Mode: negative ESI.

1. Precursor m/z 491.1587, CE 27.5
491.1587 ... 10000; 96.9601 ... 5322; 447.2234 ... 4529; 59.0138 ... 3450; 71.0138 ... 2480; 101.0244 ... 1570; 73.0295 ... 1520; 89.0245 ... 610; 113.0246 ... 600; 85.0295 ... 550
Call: Low-mass fragments fit 113.0246 C5H5O3-, 101.0244 C4H5O3-, 89.0245 C3H5O3-, 85.0295 C4H5O2-, 73.0295 C3H5O2-, 71.0138 C3H3O2-, 59.0138 C2H3O2-. No formula scored well. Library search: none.

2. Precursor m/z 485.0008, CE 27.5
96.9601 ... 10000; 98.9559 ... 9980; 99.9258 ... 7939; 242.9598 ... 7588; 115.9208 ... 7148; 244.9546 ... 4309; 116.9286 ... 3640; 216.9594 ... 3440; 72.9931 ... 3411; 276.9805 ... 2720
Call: Reads as inorganic or metal-containing ion. Confidence 0.65.

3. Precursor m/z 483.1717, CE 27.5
88.9880 ... 10000 C2HO4-; 61.9883 ... 1390; 60.9930 ... 1310 CHO3-; 59.0138 ... 510 C2H3O2-
Call: Best ion formula, uncertain: C19H31O14-. Confidence 0.88.

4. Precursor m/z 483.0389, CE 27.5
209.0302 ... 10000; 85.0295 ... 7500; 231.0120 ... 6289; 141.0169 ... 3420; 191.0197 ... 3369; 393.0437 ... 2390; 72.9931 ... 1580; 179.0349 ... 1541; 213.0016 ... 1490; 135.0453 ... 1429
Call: Low-mass fragments fit 85.0295 C4H5O2-, 72.9931 C2HO3-. Formula candidates: C15H19N2O12S2- (score 0.23, explains 93%). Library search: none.

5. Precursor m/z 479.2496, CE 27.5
59.0138 ... 10000 C2H3O2-; 225.1130 ... 3530 C12H17O4-; 89.0244 ... 2200 C3H5O3-; 71.0138 ... 2040 C3H3O2-; 207.1025 ... 1870 C12H15O3-; 199.1338 ... 1591 C11H19O3-; 387.2020 ... 1560; 243.1234 ... 1120 C12H19O5-; 101.0244 ... 1060 C4H5O3-; 181.1233 ... 870 C11H17O2-
Call: Best ion formula, uncertain: C22H39O11-. Confidence 0.51.

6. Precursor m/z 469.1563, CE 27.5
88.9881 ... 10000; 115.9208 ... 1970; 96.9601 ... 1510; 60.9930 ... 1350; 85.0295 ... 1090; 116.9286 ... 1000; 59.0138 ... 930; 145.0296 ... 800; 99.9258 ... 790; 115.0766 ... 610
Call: Formula candidates: C18H29O14- (score 0.82, explains 63%). Under C18H29O14-: peaks explained: 145.0296 C9H5O2-, 115.0766 C6H11O2-, 88.9881 C2HO4-, 85.0295 C4H5O2-, 60.9930 CHO3-, 59.0138 C2H3O2-. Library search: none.

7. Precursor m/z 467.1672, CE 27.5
323.1246 ... 10000 C15H19N2O6-; 189.0669 ... 6948 C10H9N2O2-; 209.0302 ... 6450 C6H9O8-; 85.0295 ... 5488 C4H5O2-; 161.0720 ... 4260 C9H9N2O-; 305.1144 ... 3950 C15H17N2O5-; 203.0826 ... 2781 C11H11N2O2-; 59.0138 ... 2749 C2H3O2-; 57.0345 ... 2681 C3H5O-; 175.0875 ... 2310 C10H11N2O-
Call: Best ion formula, uncertain: C21H27N2O10-. Confidence 0.63.

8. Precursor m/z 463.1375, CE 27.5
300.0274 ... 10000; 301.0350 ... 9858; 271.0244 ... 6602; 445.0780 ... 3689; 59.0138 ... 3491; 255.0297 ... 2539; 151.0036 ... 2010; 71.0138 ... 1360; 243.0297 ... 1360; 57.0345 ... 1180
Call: Low-mass fragments fit 71.0138 C3H3O2-, 59.0138 C2H3O2-, 57.0345 C3H5O-. No formula scored well. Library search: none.

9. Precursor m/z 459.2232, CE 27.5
223.1339 ... 10000 C13H19O3-; 253.0928 ... 1750 C9H17O8-; 195.1390 ... 970 C12H19O2-; 205.1232 ... 920 C13H17O2-; 59.0138 ... 860 C2H3O2-; 459.2237 ... 570 C22H35O10- (precursor); 224.1371 ... 530; 101.0244 ... 460 C4H5O3-; 71.0138 ... 400 C3H3O2-
Call: Ion C22H35O10-, likely [M-H]- of C22H36O10; structure open. Confidence 0.86.

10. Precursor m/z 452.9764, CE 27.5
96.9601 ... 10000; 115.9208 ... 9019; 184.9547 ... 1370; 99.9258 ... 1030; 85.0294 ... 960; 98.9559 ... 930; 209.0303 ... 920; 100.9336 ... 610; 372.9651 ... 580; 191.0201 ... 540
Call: Reads as inorganic or metal-containing ion. Confidence 0.65.

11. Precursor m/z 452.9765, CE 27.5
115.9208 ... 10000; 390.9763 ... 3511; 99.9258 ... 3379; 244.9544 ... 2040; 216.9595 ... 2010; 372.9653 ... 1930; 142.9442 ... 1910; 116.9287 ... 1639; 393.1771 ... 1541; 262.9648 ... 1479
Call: Reads as inorganic or metal-containing ion. Confidence 0.80.

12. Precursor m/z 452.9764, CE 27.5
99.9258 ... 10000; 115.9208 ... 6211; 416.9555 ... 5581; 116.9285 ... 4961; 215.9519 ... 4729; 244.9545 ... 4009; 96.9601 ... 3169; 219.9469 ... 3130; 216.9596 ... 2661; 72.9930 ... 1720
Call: Reads as inorganic or metal-containing ion. Confidence 0.65.

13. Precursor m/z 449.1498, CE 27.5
449.1493 ... 10000 C19H31O8P2- (precursor); 78.9590 ... 5601 O3P-; 80.9747 ... 2930 H2O3P-; 385.1785 ... 2220; 62.9641 ... 2080; 355.1679 ... 1750 C18H28O5P- (CH3O3P lost); 149.0008 ... 1450 C4H6O4P-; 205.1597 ... 690 C14H21O-; 242.9824 ... 540
Call: Ion C19H31O8P2-, likely [M-H]- of C19H32O8P2; structure open. Confidence 0.72.

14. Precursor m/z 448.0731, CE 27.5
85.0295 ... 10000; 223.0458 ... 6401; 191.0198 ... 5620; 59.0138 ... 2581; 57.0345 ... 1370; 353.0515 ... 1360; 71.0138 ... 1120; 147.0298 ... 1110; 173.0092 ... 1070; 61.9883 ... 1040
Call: Low-mass fragments fit 85.0295 C4H5O2-, 71.0138 C3H3O2-, 59.0138 C2H3O2-, 57.0345 C3H5O-. No formula scored well. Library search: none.

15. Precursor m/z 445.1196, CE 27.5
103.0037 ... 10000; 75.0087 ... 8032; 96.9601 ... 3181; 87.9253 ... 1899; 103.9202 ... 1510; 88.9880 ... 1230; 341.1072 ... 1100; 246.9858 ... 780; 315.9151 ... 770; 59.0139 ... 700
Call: Low-mass fragments fit 103.0037 C3H3O4-, 75.0087 C2H3O3-, 59.0139 C2H3O2-. No formula scored well. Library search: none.

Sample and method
Source given for the study: Begonia cucullata
MS platform: Q Exactive
Dataset: Reference metabolome of Begonia cucullata, several tissues, redundant spectra removed
